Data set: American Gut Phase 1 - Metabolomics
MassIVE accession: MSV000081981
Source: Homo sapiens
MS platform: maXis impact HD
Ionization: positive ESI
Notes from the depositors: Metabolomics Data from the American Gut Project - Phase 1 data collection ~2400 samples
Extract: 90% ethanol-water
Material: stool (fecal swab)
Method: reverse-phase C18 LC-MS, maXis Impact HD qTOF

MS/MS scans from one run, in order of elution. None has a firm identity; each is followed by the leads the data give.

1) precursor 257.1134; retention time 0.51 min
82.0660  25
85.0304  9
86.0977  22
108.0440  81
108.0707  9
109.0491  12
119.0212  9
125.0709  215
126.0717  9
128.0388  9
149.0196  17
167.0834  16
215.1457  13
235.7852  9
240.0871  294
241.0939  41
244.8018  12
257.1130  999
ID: Precursor loses NH3 to 240.0871, C5H8O4 to 125.0709. Tentative composition C11H17N2O5+. (p = 0.65).
Possible structures for C11H16N2O5 [M+H]+ (probability): 1-(beta-Ribofuranosyl)-1,4-dihydronicotinamide, NC(=O)C1=CN(C2OC(CO)C(O)C2O)C=CC1 (47%) | none of these (53%)

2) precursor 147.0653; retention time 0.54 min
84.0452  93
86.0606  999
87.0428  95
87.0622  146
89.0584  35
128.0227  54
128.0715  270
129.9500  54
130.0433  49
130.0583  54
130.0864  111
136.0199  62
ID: Ion C6H11O4+, likely [M+H]+ of C6H10O4; structure open. Much of the strong signal is not assigned to this ion.

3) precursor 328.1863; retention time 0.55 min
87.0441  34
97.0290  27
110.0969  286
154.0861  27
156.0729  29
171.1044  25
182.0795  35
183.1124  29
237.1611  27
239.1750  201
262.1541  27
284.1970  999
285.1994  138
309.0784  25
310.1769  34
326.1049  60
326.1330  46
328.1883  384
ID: Precursor loses CO2 to 284.1970. Ion C15H26N3O5+, likely [M+H]+ of C15H25N3O5; structure open. (p = 0.70)

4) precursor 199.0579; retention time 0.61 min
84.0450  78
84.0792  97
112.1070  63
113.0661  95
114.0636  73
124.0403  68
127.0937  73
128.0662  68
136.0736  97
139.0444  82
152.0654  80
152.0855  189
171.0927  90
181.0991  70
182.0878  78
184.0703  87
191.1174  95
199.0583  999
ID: Unknown.

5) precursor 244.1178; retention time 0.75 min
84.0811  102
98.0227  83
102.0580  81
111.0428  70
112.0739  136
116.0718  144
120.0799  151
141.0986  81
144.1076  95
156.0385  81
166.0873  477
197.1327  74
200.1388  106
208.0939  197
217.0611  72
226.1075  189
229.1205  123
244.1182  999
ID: Precursor loses H2O to 226.1075. Tentative composition C11H18NO5+.

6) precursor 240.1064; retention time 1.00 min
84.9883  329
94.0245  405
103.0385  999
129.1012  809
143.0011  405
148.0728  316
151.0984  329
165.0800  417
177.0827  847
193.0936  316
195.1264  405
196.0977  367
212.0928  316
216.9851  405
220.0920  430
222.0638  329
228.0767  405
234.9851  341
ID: No annotation.

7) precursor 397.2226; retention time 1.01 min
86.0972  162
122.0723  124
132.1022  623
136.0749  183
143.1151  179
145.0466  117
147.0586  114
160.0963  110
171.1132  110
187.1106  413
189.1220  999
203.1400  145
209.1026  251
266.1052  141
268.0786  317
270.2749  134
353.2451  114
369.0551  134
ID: Fragments with one fitting formula: 171.1132 C8H15N2O2+, 132.1022 C6H14NO2+, 86.0972 C5H12N+. Commonly read as 86.0972 (leucine or isoleucine immonium), though other structures fit.

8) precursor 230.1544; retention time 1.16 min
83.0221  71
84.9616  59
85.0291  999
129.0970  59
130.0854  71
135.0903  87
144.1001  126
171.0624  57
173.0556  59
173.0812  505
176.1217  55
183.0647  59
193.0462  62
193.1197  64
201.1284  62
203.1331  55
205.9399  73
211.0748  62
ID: Unknown.

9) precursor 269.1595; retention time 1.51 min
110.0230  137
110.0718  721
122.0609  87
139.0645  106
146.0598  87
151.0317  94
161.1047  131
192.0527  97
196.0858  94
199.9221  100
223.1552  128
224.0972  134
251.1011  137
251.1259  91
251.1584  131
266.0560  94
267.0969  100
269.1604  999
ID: Precursor loses CH2O2 to 223.1552. Fragments with one fitting formula: 110.0718 C5H8N3+. Commonly read as 110.0718 (histidine immonium), though other structures fit.

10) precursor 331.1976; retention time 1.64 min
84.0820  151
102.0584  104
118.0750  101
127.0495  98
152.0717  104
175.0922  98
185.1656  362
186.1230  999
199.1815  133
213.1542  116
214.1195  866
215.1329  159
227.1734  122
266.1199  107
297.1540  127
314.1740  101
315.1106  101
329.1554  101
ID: Tentative composition C14H27N4O5+. The call may need more than this one scan.

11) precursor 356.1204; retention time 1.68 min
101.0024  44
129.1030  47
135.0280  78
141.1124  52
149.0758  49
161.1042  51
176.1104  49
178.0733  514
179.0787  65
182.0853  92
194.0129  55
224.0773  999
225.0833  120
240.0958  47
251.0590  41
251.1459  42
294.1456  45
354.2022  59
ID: Ion C13H18N5O7+, likely [M+H]+ of C13H17N5O7; structure open. (p = 0.74).
Possible structures for C13H17N5O7 [M+H]+ (probability): CC(Nc1nc(O)c2ncn(C3OC(CO)C(O)C3O)c2n1)C(=O)O (43%) | CC1(O)Nc2nc3c(ncn3C3OC(CO)C(O)C3O)c(=O)n2C1O (4%) | none of these (53%)

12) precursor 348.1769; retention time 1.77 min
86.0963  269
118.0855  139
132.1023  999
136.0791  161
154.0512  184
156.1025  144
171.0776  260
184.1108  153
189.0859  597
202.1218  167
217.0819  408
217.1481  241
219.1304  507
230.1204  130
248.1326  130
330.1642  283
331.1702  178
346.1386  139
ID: Tentative composition C14H26N3O7+.

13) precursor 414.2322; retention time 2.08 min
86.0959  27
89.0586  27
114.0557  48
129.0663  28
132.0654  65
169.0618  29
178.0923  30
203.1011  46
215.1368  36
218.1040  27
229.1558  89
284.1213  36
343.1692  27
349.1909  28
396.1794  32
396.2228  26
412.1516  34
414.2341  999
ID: Precursor loses H2O to 396.2228. Fragments with one fitting formula: 132.0654 C5H10NO3+, 129.0663 C5H9N2O2+, 114.0557 C5H8NO2+. Ranked ion formulas (unconfirmed): C16H33N5NaO6+ (score 0.08, explains 68%).

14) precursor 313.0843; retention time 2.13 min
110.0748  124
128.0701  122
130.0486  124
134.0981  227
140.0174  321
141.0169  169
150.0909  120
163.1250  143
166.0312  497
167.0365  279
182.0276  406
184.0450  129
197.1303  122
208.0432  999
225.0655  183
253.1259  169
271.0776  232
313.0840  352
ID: Tentatively Acetaminophen mercapturate, CC(=O)Nc1ccc(O)c(SCC(NC(C)=O)C(=O)O)c1 (C13H16N2O5S, [M+H]+). A better scan would help confirm this. (p = 0.65).
Possible structures for C13H16N2O5S [M+H]+ (probability): Acetaminophen mercapturate, CC(=O)Nc1ccc(O)c(SCC(NC(C)=O)C(=O)O)c1 (65%) | none of these (35%)

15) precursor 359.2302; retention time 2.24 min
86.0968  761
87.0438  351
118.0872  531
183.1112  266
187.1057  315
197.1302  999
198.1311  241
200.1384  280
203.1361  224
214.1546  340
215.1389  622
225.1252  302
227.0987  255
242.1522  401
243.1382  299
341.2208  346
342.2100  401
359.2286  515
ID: Precursor loses H2O to 341.2208. Fragments with one fitting formula: 87.0438 C4H7O2+, 86.0968 C5H12N+. Commonly read as 86.0968 (leucine or isoleucine immonium), though other structures fit.

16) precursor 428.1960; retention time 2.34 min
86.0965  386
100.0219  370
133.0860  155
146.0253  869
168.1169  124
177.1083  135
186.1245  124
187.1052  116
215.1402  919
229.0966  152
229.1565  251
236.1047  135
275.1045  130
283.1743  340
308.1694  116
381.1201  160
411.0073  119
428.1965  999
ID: Fragments with one fitting formula: 133.0860 C6H13O3+, 86.0965 C5H12N+. Commonly read as 133.0860 (polyethylene glycol unit), 86.0965 (leucine or isoleucine immonium), though other structures fit.

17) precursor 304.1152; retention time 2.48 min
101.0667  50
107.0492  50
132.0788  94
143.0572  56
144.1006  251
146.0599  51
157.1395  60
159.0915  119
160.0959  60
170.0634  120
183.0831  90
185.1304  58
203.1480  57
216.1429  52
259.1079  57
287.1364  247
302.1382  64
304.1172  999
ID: Composition C14H19NNaO5+; not identified further. Another ion of the same compound would help confirm this.

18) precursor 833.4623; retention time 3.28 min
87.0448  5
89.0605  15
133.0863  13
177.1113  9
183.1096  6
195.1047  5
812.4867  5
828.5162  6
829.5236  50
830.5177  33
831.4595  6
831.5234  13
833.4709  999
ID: Fragments with one fitting formula: 133.0863 C6H13O3+, 89.0605 C4H9O2+, 87.0448 C4H7O2+. Commonly read as 133.0863 (polyethylene glycol unit), 89.0605 (polyethylene glycol unit), though other structures fit.

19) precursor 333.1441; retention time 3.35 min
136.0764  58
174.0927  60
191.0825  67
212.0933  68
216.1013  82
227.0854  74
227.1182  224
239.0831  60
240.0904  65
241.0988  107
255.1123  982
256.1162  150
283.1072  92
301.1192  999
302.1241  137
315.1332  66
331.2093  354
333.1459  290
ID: Precursor loses CH4O to 301.1192. Ion C17H21N2O5+, likely [M+H]+ of C17H20N2O5; structure open.

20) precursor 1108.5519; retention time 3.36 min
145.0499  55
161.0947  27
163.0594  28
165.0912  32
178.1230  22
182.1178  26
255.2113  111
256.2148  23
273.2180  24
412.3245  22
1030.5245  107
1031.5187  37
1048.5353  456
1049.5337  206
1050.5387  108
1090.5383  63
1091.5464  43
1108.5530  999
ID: Precursor loses C2H4O2 to 1048.5353. Fragments with one fitting formula: 145.0499 C6H9O4+.

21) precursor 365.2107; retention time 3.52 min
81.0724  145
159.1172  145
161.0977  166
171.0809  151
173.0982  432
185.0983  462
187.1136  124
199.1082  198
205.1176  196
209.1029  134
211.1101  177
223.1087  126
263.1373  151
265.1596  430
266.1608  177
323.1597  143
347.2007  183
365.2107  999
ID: Precursor loses H2O to 347.2007. Ion C24H29O3+, likely [M+H]+ of C24H28O3; structure open.

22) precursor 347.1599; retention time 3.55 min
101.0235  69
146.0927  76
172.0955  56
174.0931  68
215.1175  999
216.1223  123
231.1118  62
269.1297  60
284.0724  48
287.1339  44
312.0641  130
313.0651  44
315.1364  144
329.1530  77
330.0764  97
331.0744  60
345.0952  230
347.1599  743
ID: Precursor loses C5H8O4 to 215.1175. Ion C18H23N2O5+, likely [M+H]+ of C18H22N2O5; structure open. (p = 0.77)

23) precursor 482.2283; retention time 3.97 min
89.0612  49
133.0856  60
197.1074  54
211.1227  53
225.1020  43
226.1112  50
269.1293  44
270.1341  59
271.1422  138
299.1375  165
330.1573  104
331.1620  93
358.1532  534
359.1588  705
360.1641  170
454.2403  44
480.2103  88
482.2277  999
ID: Ion C26H32N3O6+, likely [M+H]+ of C26H31N3O6; structure open.

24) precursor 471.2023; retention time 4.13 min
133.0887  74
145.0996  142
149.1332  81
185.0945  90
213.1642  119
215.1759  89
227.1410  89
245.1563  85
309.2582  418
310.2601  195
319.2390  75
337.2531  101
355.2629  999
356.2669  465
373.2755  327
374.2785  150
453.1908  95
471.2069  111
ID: Fragments with one fitting formula: 149.1332 C11H17+.

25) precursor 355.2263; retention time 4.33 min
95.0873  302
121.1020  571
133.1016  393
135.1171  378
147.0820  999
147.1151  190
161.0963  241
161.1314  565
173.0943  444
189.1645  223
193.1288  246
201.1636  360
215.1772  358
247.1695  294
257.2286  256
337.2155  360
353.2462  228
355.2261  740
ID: Precursor loses H2O to 337.2155. Tentative composition C23H31O3+.
